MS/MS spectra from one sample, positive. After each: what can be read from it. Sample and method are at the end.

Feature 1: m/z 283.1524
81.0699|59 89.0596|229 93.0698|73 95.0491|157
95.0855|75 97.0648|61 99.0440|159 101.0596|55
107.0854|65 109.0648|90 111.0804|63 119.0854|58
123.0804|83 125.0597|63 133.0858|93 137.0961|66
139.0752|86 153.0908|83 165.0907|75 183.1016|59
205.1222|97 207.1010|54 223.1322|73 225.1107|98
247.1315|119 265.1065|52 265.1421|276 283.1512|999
Mass differences fit H2O to 265.1421, 2 H2O to 247.1315, C2H4O2 to 223.1322. Fragments with one fitting formula: 137.0961 C9H13O+, 133.0858 C6H13O3+, 125.0597 C7H9O2+, 123.0804 C8H11O+, 119.0854 C9H11+, 111.0804 C7H11O+, 109.0648 C7H9O+, 107.0854 C8H11+, 101.0596 C5H9O2+, 99.0440 C5H7O2+, 97.0648 C6H9O+, 95.0855 C7H11+, 95.0491 C6H7O+, 93.0698 C7H9+, 89.0596 C4H9O2+, 81.0699 C6H9+. Retention 3.0 min.

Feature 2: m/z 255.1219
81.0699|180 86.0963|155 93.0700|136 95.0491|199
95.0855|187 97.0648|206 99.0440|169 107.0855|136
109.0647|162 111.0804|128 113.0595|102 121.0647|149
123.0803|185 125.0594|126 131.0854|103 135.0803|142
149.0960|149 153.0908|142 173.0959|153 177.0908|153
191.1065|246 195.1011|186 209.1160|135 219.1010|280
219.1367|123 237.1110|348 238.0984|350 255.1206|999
Mass differences fit H2O to 237.1110, 2 H2O to 219.1010, C2H4O2 to 195.1011, CH2O2 + H2O to 191.1065. Fragments with one fitting formula: 149.0960 C10H13O+, 135.0803 C9H11O+, 131.0854 C10H11+, 125.0594 C7H9O2+, 123.0803 C8H11O+, 121.0647 C8H9O+, 113.0595 C6H9O2+, 111.0804 C7H11O+, 109.0647 C7H9O+, 107.0855 C8H11+, 99.0440 C5H7O2+, 97.0648 C6H9O+, 95.0855 C7H11+, 95.0491 C6H7O+, 93.0700 C7H9+, 86.0963 C5H12N+, 81.0699 C6H9+. Retention 3.0 min.

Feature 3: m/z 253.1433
85.0647|297(C5H9O+) 93.0698|285(C7H9+) 95.0491|240(C6H7O+) 97.0647|247(C6H9O+)
99.0440|306(C5H7O2+) 101.0598|269(C5H9O2+) 105.0698|410(C8H9+) 107.0854|395(C8H11+)
109.0647|401(C7H9O+) 121.0648|309(C8H9O+) 123.0440|449(C7H7O2+) 123.0804|310(C8H11O+)
125.0597|491(C7H9O2+) 157.1009|301(C12H13+ (loss of C2H8O4)) 161.0958|249(C11H13O+ (loss of C3H8O3)) 175.1116|332(C12H15O+ (loss of C2H6O3))
189.0909|355(C12H13O2+ (loss of C2H8O2)) 189.1273|453(C13H17O+ (loss of CH2O2 + H2O)) 193.1222|253(C12H17O2+ (loss of C2H4O2)) 207.1012|405(C12H15O3+ (loss of C2H6O))
207.1379|251(C13H19O2+ (loss of CH2O2)) 209.1171|469(C12H17O3+ (loss of C2H4O)) 211.0752|999 217.0863|423
217.1219|743(C14H17O2+ (loss of 2 H2O)) 235.0953|735 235.1319|815(C14H19O3+ (loss of H2O)) 253.1395|353
Composition C14H21O4+; not identified further. This scan alone may not settle the call. (p = 0.96). Retention 3.0 min.

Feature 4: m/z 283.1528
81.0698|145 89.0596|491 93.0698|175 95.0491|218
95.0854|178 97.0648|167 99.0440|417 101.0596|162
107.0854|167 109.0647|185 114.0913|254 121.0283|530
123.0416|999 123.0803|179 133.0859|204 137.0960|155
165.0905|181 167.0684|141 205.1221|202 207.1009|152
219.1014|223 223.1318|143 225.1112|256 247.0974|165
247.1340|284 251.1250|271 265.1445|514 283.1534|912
Mass differences fit C2H4O2 to 223.1318, C6H10O4 to 137.0960. Fragments with one fitting formula: 137.0960 C9H13O+, 133.0859 C6H13O3+, 123.0803 C8H11O+, 114.0913 C6H12NO+, 109.0647 C7H9O+, 107.0854 C8H11+, 101.0596 C5H9O2+, 99.0440 C5H7O2+, 97.0648 C6H9O+, 95.0854 C7H11+, 95.0491 C6H7O+, 93.0698 C7H9+, 89.0596 C4H9O2+, 81.0698 C6H9+. Retention 3.2 min.

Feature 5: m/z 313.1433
91.0541|999(C7H7+) 92.0574|40 149.0231|401(C8H5O3+) 151.0388|217(C8H7O3+)
209.1169|151(C12H17O3+) 253.1429|64
Tentatively Benzyl butyl phthalate, CCCCOC(=O)c1ccccc1C(=O)OCc1ccccc1 or a related isomer (C19H20O4, [M+H]+). (p = 0.64). Retention 3.3 min.
Structure candidates for C19H20O4 [M+H]+, most likely first: Benzyl butyl phthalate, CCCCOC(=O)c1ccccc1C(=O)OCc1ccccc1: 0.64 | none of these: 0.36

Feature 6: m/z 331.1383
55.0181|57(C3H3O+) 55.0545|142(C4H7+) 57.0337|95(C3H5O+) 69.0699|145(C5H9+)
73.0284|57(C3H5O2+) 83.0855|999(C6H11+) 93.0698|54(C7H9+) 95.0854|60(C7H11+)
101.0233|420(C4H5O3+) 111.0804|571(C7H11O+) 129.0909|122(C7H13O2+) 137.0597|88(C8H9O2+)
139.0752|110(C8H11O2+) 149.0596|69(C9H9O2+) 151.0753|133(C9H11O2+) 157.0858|267(C8H13O3+)
175.0603|313(C7H11O5+) 175.0964|831(C8H15O4+) 189.0909|57(C12H13O2+) 213.1120|227(C11H17O4+)
213.1473|82 231.1224|508(C11H19O5+) 269.0804|84 285.1365|55
313.1283|122(C15H21O7+ (loss of H2O)) 315.0860|392 316.0894|183 331.1381|303(precursor)
Best ion formula, uncertain: C15H23O8+. Retention 3.5 min.

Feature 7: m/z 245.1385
67.0543|65(C5H7+) 69.0698|60(C5H9+) 79.0541|77(C6H7+) 81.0698|109(C6H9+)
83.0854|59(C6H11+) 93.0698|93(C7H9+) 95.0854|77(C7H11+) 107.0491|57(C7H7O+)
107.0854|71(C8H11+) 111.1167|71(C8H15+) 119.0854|61(C9H11+) 121.1010|490(C9H13+)
125.0959|59(C8H13O+) 135.1166|172(C10H15+) 139.1116|264(C9H15O+) 145.1010|130(C11H13+)
149.0959|59(C10H13O+ (loss of C2H8O4)) 163.1115|329(C11H15O+ (loss of CH6O4)) 170.0542|502 171.0576|80
181.1221|133(C11H17O2+ (loss of CH2O2 + H2O)) 185.1170|156(C10H17O3+ (loss of C2H4O2)) 188.0648|122 191.1064|91(C12H15O2+ (loss of 3 H2O))
205.1309|141 209.1163|69(C12H17O3+ (loss of 2 H2O)) 227.1272|335(C12H19O4+ (loss of H2O)) 245.1377|999(precursor)
Likely formula C12H20O5 ([M+H]+, ion C12H21O5+). (p = 0.91). Retention 3.5 min.
Structure candidates for C12H20O5 [M+H]+, most likely first: Pandangolide 1a, CC1CCCCCC(O)C(=O)C(O)CC(=O)O1: 0.09 | 6-[5-(carboxymethyl)oxolan-2-yl]hexanoic acid, O=C(O)CCCCCC1CCC(CC(=O)O)O1: 0.05 | O=C(O)CCCCCCCC1OC(=O)CC1O: 0.03 | none of these: 0.83

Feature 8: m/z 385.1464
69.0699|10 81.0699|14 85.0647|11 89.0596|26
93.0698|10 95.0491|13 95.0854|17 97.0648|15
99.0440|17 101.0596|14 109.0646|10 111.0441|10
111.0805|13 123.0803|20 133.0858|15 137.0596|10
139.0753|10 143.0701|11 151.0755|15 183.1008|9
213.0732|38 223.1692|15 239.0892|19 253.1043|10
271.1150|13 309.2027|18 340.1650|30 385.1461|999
Mass differences fit C5H8O4 to 253.1043, C6H10O4 to 239.0892. Fragments with one fitting formula: 151.0755 C9H11O2+, 143.0701 C7H11O3+, 133.0858 C6H13O3+, 123.0803 C8H11O+, 111.0805 C7H11O+, 111.0441 C6H7O2+, 109.0646 C7H9O+, 101.0596 C5H9O2+, 99.0440 C5H7O2+, 97.0648 C6H9O+, 95.0854 C7H11+, 95.0491 C6H7O+, 93.0698 C7H9+, 89.0596 C4H9O2+, 85.0647 C5H9O+, 81.0699 C6H9+, 69.0699 C5H9+. Retention 3.7 min.

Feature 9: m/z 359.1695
55.0545|226(C4H7+) 69.0699|338(C5H9+) 79.0541|68(C6H7+) 83.0490|148(C5H7O+)
83.0854|750(C6H11+) 97.0647|148(C6H9O+) 101.0596|497(C5H9O2+) 111.0439|596(C6H7O2+)
111.0803|408(C7H11O+) 115.0752|69(C6H11O2+) 125.0595|123(C7H9O2+) 129.0544|361(C6H9O3+)
129.0908|86(C7H13O2+) 139.0753|69(C8H11O2+) 143.0701|626(C7H11O3+) 147.0650|150(C6H11O4+)
157.0858|201(C8H13O3+) 161.0806|153(C7H13O4+) 175.0963|596(C8H15O4+) 185.0807|112(C9H13O4+)
199.0963|136(C10H15O4+) 213.1118|308(C11H17O4+) 231.1221|77(C11H19O5+) 238.2161|61
254.2111|74 255.2145|244 256.2270|359 359.1695|999(precursor)
Best ion formula, uncertain: C17H27O8+. (p = 0.78). Retention 3.8 min.

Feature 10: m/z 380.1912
81.0699|95(C6H9+) 83.0855|116(C6H11+) 95.0491|94(C6H7O+) 95.0854|83(C7H11+)
97.1012|221(C7H13+) 99.0440|112(C5H7O2+) 101.0232|179(C4H5O3+) 101.0597|82(C5H9O2+)
107.0855|128(C8H11+) 111.0440|82(C6H7O2+) 111.0803|122(C7H11O+) 125.0961|423(C8H13O+)
171.1014|97(C9H15O3+) 175.0602|353(C7H11O5+) 189.1121|500(C9H17O4+) 203.0914|85(C9H15O5+)
217.1425|104(C11H21O4+) 227.1275|633(C12H19O4+) 231.1220|217(C11H19O5+) 245.1380|551(C12H21O5+)
276.1932|448 277.1969|112 321.2508|357 322.2547|81
327.1429|117(C16H23O7+ (loss of 2 H2O + NH3)) 345.1539|999(C16H25O8+ (loss of H2O + NH3)) 346.1578|129 362.1964|151
Best ion formula, uncertain: C16H30NO9+. Retention 3.9 min.

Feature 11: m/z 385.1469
59.0494|122(C3H7O+) 71.0491|45(C4H7O+) 81.0699|64(C6H9+) 83.0855|50(C6H11+)
87.0441|112(C4H7O2+) 89.0596|101(C4H9O2+) 95.0491|43(C6H7O+) 95.0855|58(C7H11+)
97.0648|66(C6H9O+) 99.0440|75(C5H7O2+) 101.0597|112(C5H9O2+) 107.0855|52(C8H11+)
109.0647|39(C7H9O+) 111.0441|43(C6H7O2+) 111.0803|62(C7H11O+) 113.0597|42(C6H9O2+)
117.0545|128(C5H9O3+) 123.0803|48(C8H11O+) 125.0960|68(C8H13O+) 131.0701|47(C6H11O3+)
133.0859|46(C6H13O3+) 139.0753|53(C8H11O2+) 175.0963|43(C8H15O4+) 189.1121|41(C9H17O4+)
223.1692|50(C14H23O2+) 227.1268|38(C12H19O4+) 267.1199|63(C12H20NaO5+) 385.1453|999(precursor)
Likely formula C16H26O9 ([M+Na]+, ion C16H26NaO9+). This scan alone may not settle the call. (p = 0.88). Retention 3.9 min.

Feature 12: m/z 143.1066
55.0181|106(C3H3O+ (loss of C5H12O)) 55.0545|700(C4H7+ (loss of C4H8O2)) 67.0543|110(C5H7+ (loss of C3H8O2)) 69.0335|193(C4H5O+ (loss of C4H10O))
69.0699|303(C5H9+ (loss of C3H6O2)) 70.0651|67 71.0491|733(C4H7O+ (loss of C4H8O)) 73.0647|124(C4H9O+ (loss of C4H6O))
79.0542|135(C6H7+ (loss of C2H8O2)) 81.0698|217(C6H9+ (loss of C2H6O2)) 83.0491|214(C5H7O+ (loss of C3H8O)) 83.0854|681(C6H11+ (loss of C2H4O2))
84.0445|108 85.0285|72(C4H5O2+ (loss of C4H10)) 85.0647|446(C5H9O+ (loss of C3H6O)) 97.0283|131
97.0647|665(C6H9O+ (loss of C2H6O)) 97.1011|999(C7H13+ (loss of CH2O2)) 98.0600|402 98.0964|75
98.1044|64 107.0854|505(C8H11+ (loss of 2 H2O)) 120.0235|439 125.0232|544
125.0596|354 125.0960|673(C8H13O+ (loss of H2O)) 128.0618|68 143.1065|280(precursor)
Likely formula C8H14O2 ([M+H]+, ion C8H15O2+). (p = 0.76). Retention 3.9 min.

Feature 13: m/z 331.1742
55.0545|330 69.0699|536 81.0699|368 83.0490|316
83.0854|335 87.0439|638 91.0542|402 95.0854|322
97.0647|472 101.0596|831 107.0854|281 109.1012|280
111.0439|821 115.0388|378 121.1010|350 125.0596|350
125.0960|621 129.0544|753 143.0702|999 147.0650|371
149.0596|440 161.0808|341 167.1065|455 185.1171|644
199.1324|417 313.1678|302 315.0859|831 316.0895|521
Mass differences fit C5H8O4 to 199.1324, C6H10O4 to 185.1171. Fragments with one fitting formula: 161.0808 C7H13O4+, 147.0650 C6H11O4+, 143.0702 C7H11O3+, 129.0544 C6H9O3+, 125.0960 C8H13O+, 125.0596 C7H9O2+, 121.1010 C9H13+, 115.0388 C5H7O3+, 111.0439 C6H7O2+, 109.1012 C8H13+, 107.0854 C8H11+, 101.0596 C5H9O2+, 97.0647 C6H9O+, 95.0854 C7H11+, 91.0542 C7H7+, 87.0439 C4H7O2+, 83.0854 C6H11+, 83.0490 C5H7O+, 81.0699 C6H9+, 69.0699 C5H9+, 55.0545 C4H7+. Retention 4.1 min.

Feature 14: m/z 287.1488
55.0545|255(C4H7+) 57.0701|607(C4H9+) 69.0699|116(C5H9+) 81.0699|121(C6H9+)
83.0491|194(C5H7O+) 85.0284|94(C4H5O2+) 85.0647|885(C5H9O+) 95.0854|109(C7H11+)
97.1011|207(C7H13+) 100.0756|408 101.0597|694(C5H9O2+) 107.0855|95(C8H11+)
109.1011|112(C8H13+) 111.0440|662(C6H7O2+) 113.0596|654(C6H9O2+) 113.0959|117(C7H13O+)
118.0861|128 125.0960|152(C8H13O+) 129.0545|615(C6H9O3+) 133.1011|267(C10H13+)
145.0494|425(C6H9O4+) 147.0650|341(C6H11O4+) 151.1116|201(C10H15O+) 169.1221|104(C10H17O2+)
183.1741|83 185.0806|119(C9H13O4+) 270.1700|166 287.1486|999(precursor)
Best ion formula, uncertain: C14H23O6+. (p = 0.76). Retention 4.2 min.

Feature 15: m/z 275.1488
67.0544|95(C5H7+) 69.0699|214(C5H9+) 81.0699|226(C6H9+) 83.0855|75(C6H11+)
93.0699|127(C7H9+) 95.0855|275(C7H11+) 97.0647|122(C6H9O+) 97.1011|163(C7H13+)
99.0440|124(C5H7O2+) 101.0233|174(C4H5O3+) 101.0597|79(C5H9O2+) 105.0699|79(C8H9+)
107.0854|75(C8H11+) 109.1012|76(C8H13+) 111.1168|76(C8H15+) 113.0959|93(C7H13O+)
119.0854|73(C9H11+) 121.1011|300(C9H13+) 125.0961|73(C8H13O+) 139.1117|999(C9H15O+)
156.1746|548 157.1222|402(C9H17O2+) 157.1781|84 175.1478|77
202.1802|233 239.1630|80 257.1171|77 257.1530|76
Best ion formula, uncertain: C13H23O6+. (p = 0.57). Retention 4.3 min.

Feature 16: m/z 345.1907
55.0545|120(C4H7+) 69.0699|242(C5H9+) 81.0698|212(C6H9+) 83.0854|211(C6H11+)
93.0698|153(C7H9+) 95.0855|194(C7H11+) 97.0648|273(C6H9O+) 97.1011|139(C7H13+)
101.0597|120(C5H9O2+) 107.0855|156(C8H11+) 111.0440|127(C6H7O2+) 111.0804|143(C7H11O+)
121.1011|121(C9H13+) 125.0597|142(C7H9O2+) 125.0960|198(C8H13O+) 129.0545|112(C6H9O3+)
135.1167|179(C10H15+) 139.0753|282(C8H11O2+) 143.0702|200(C7H11O3+) 153.1273|167(C10H17O+)
156.1019|158 157.0859|322(C8H13O3+) 167.0702|295(C9H11O3+) 170.1172|176
200.1644|999 201.1677|173 309.1697|118(C17H25O5+ (loss of 2 H2O)) 327.1900|166
Best ion formula, uncertain: C17H29O7+. (p = 0.72). Retention 4.4 min.

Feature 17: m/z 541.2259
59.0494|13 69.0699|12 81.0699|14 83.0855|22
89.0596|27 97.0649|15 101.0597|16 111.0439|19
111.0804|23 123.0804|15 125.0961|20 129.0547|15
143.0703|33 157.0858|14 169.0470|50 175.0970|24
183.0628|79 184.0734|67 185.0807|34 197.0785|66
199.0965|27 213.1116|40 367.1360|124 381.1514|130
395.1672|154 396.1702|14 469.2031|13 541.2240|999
Candidate ion formulas, none certain: C24H38NaO12+ (100% of fragment height). Mass differences fit C6H10O4 to 395.1672. Fragments with one fitting formula: 157.0858 C8H13O3+, 143.0703 C7H11O3+, 129.0547 C6H9O3+, 125.0961 C8H13O+, 123.0804 C8H11O+, 111.0804 C7H11O+, 111.0439 C6H7O2+, 101.0597 C5H9O2+, 97.0649 C6H9O+, 89.0596 C4H9O2+, 83.0855 C6H11+, 81.0699 C6H9+, 69.0699 C5H9+, 59.0494 C3H7O+. Retention 4.6 min.

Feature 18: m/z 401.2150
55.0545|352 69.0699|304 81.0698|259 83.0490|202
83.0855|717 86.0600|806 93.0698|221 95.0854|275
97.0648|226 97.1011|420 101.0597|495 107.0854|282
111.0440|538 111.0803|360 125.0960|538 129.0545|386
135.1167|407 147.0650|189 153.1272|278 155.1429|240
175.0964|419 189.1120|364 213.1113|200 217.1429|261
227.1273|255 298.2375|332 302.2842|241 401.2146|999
Fragments with one fitting formula: 155.1429 C10H19O+, 153.1272 C10H17O+, 147.0650 C6H11O4+, 135.1167 C10H15+, 129.0545 C6H9O3+, 125.0960 C8H13O+, 111.0803 C7H11O+, 111.0440 C6H7O2+, 107.0854 C8H11+, 101.0597 C5H9O2+, 97.1011 C7H13+, 97.0648 C6H9O+, 95.0854 C7H11+, 93.0698 C7H9+, 86.0600 C4H8NO+, 83.0855 C6H11+, 83.0490 C5H7O+, 81.0698 C6H9+, 69.0699 C5H9+, 55.0545 C4H7+. Retention 4.7 min.

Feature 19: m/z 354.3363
57.0337|7(C3H5O+) 67.0543|10(C5H7+) 69.0699|10(C5H9+) 70.0651|10(C4H8N+)
71.0492|19(C4H7O+) 81.0698|20(C6H9+) 83.0855|10(C6H11+) 85.0648|6(C5H9O+)
91.0542|7(C7H7+) 93.0698|10(C7H9+) 95.0492|6(C6H7O+) 95.0854|25(C7H11+)
97.0647|7(C6H9O+) 97.1011|7(C7H13+) 99.0441|8(C5H7O2+) 107.0855|9(C8H11+)
109.1011|10(C8H13+) 111.0438|8(C6H7O2+) 111.0802|8(C7H11O+) 119.0854|6(C9H11+)
121.1012|7(C9H13+) 123.0802|6(C8H11O+) 125.0959|7(C8H13O+) 135.1166|7(C10H15+)
200.2006|47(C12H26NO+) 211.0937|7 319.1906|7 354.3361|999(precursor)
Best ion formula, uncertain: C22H44NO2+. (p = 0.83). Retention 4.7 min.

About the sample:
Source given for the study: built environment
Mass spectrometer: Q Exactive
Extract: 50% ethanol
Material: metal surface swab
Setting: office building
Method: C18 positive ESI Q Exactive Plus
Surface location: stair_handrail
Title: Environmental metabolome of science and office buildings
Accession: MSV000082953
